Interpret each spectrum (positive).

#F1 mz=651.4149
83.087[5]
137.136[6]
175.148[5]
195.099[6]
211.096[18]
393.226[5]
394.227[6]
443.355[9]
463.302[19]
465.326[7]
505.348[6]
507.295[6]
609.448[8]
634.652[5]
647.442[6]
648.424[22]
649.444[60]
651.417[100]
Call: Low-mass fragments fit 83.087 C6H11+. Eluted at 9.2 min.

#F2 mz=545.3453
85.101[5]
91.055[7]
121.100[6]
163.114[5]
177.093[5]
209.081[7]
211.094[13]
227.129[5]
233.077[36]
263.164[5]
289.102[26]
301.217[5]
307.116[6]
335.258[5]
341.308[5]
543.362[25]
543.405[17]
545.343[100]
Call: Low-mass fragments fit 91.055 C7H7+, 85.101 C6H13+. Often a marker: 91.055 (benzyl or tropylium); isomers are possible. Eluted at 9.2 min.

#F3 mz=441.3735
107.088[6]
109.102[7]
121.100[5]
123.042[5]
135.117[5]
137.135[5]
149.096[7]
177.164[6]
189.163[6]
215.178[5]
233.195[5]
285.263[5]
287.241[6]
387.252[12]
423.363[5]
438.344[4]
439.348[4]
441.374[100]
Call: Ion formula C30H49O2+; adduct and structure open. Eluted at 9.5 min.

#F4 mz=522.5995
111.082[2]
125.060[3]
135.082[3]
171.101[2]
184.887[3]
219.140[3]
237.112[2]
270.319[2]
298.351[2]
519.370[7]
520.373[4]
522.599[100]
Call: Best ion formula, uncertain: C36H76N+. Eluted at 9.9 min.

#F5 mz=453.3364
187.037[100] C9H8NaO3+
188.040[13]
453.336[10] precursor
Call: Best ion formula, uncertain: C28H46NaO3+. Estimated probability 0.58. Eluted at 10.6 min.
Candidates for C28H46O3 [M+Na]+, with the chance of each: Cc1c(O)cc2c(c1C=O)OC(C)(CCCC(C)CCCC(C)CCCC(C)C)CC2, p=11%; Cc1cc(O)c(C=O)c2c1OC(C)(CCCC(C)CCCC(C)CCCC(C)C)CC2, p=10%; CC(=O)c1c(O)ccc2c1OC(C)(CCCC(C)CCCC(C)CCCC(C)C)CC2, p=6%; CC(=O)c1cc2c(cc1O)OC(C)(CCCC(C)CCCC(C)CCCC(C)C)CC2, p=4%; not listed, p=69%

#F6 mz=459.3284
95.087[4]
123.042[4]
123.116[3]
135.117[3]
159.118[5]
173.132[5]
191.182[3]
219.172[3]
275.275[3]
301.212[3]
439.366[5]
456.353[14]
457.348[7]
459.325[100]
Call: Low-mass fragments fit 159.118 C12H15+, 95.087 C7H11+. Eluted at 9.5 min.

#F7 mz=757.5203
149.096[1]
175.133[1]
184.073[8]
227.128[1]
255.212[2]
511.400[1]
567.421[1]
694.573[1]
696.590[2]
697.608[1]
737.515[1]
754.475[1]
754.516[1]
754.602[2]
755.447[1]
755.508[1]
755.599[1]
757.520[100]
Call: Precursor loses HF to 737.515. Eluted at 9.9 min.

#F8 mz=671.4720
97.101[9] C7H13+
125.096[33]
153.090[6]
171.102[46] C9H15O3+
189.114[27] C9H17O4+
227.129[100] C12H19O4+
228.134[12]
239.238[6] C16H31O+
245.141[14] C12H21O5+
397.223[56] C21H33O7+
398.226[12]
415.234[41] C21H35O8+
416.236[8]
483.370[56] C28H51O6+ (C9H16O4 lost)
484.376[16]
653.463[29] C37H65O9+ (H2O lost)
654.468[9]
669.438[15]
Call: Best ion formula, uncertain: C37H67O10+. Eluted at 9.6 min.

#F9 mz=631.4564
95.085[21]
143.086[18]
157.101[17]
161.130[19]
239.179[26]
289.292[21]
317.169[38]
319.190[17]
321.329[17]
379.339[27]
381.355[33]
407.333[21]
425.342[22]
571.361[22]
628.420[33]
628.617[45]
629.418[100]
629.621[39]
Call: Low-mass fragments fit 143.086 C11H11+. Eluted at 9.3 min.

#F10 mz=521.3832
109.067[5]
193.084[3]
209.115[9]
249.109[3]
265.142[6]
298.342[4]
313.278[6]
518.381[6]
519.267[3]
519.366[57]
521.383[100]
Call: Candidate ion formulas, none certain: C26H53N2O8+ (score 0.22, explains 69%). Low-mass fragments fit 109.067 C7H9O+. Eluted at 9.7 min.

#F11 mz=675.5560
135.118[5] C10H15+
149.134[6] C11H17+
161.134[4] C12H17+
195.139[7] C12H19O2+
247.171[7] C16H23O2+
247.240[6]
261.185[6] C17H25O2+
265.254[10] C18H33O+
283.265[8] C18H35O2+
311.272[5] C23H35+
321.261[7] C24H33+
339.268[11] C24H35O+
357.280[100] C24H37O2+
358.282[18]
417.226[12]
660.668[5]
672.491[6]
673.469[20]
Call: Ion C42H75O6+, likely [M+H]+ of C42H74O6; structure open. Likely class: Steroids and steroid derivatives. Estimated probability 0.85. Eluted at 10.4 min.
Candidates for C42H74O6 [M+H]+, with the chance of each: CCCCCCC(O)CCCCCCCCCCC(=O)OC1CCC2(C)C(CCC3C2CC(O)C2(C)C(C(C)CCC(=O)O)CCC32)C1 (in silico), p=8%; CCCCCCC(O)CCCCCCCCCCC(=O)OC1CCC2(C)C(C1)CC(O)C1C2CCC2(C)C(C(C)CCC(=O)O)CCC12 (in silico), p=6%; not listed, p=86%

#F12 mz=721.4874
125.096[1]
184.075[2]
209.083[1] C11H13O4+
211.096[4]
227.129[3] C12H19O4+
415.284[2] C24H40NaO4+
435.202[2] C21H32NaO8+
437.214[8] C21H34NaO8+
439.213[1]
511.406[2]
533.382[10]
534.386[3]
546.523[4]
547.530[2]
548.539[2]
718.489[3]
719.503[12]
721.487[100] precursor
Call: Best ion formula, uncertain: C39H70NaO10+. This scan alone may not settle the call. Estimated probability 0.84. Eluted at 10.0 min.

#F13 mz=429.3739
137.057[6]
137.096[7] C9H13O+
149.099[9]
151.079[8]
163.110[15]
165.091[100] C10H13O2+
166.093[10]
167.072[15]
187.111[10] C13H15O+
191.105[13]
203.108[7] C13H15O2+
205.123[21] C13H17O2+
219.137[12]
223.098[7]
427.234[6]
427.310[12]
427.352[11]
429.371[15] precursor
Call: Best ion formula, uncertain: C29H49O2+. This scan alone may not settle the call. Estimated probability 0.89. Eluted at 10.7 min.

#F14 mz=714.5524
135.115[7]
250.256[6] C17H32N+
262.255[100] C18H32N+
263.259[20]
264.268[6] C18H34N+
280.265[16] C18H34NO+
306.278[10] C20H36NO+
317.172[6]
516.475[19]
517.481[9]
518.493[7] C34H64NO2+ (C6H12O7 lost)
534.490[12] C34H64NO3+ (C6H12O6 lost)
535.487[6] C38H63O+ (C2H13NO8 lost)
546.519[9]
547.532[6]
696.579[9]
711.500[7]
712.482[9]
Call: Ion C40H76NO9+, likely [M+H]+ of C40H75NO9; structure open. Estimated probability 0.93. Eluted at 10.0 min.

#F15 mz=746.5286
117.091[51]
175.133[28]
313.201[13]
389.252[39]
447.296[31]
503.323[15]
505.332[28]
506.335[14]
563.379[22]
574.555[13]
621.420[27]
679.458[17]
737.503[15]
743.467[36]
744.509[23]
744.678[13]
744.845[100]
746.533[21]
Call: Unknown. Eluted at 10.0 min.

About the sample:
Organism or sample type: Homo sapiens
Mass spectrometer: maXis
Preparation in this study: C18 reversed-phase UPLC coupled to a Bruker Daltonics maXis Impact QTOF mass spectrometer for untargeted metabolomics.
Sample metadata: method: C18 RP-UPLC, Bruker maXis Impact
Data set: ONR Fecal match - ONR Plasma match
Keywords: human feces, human plasma
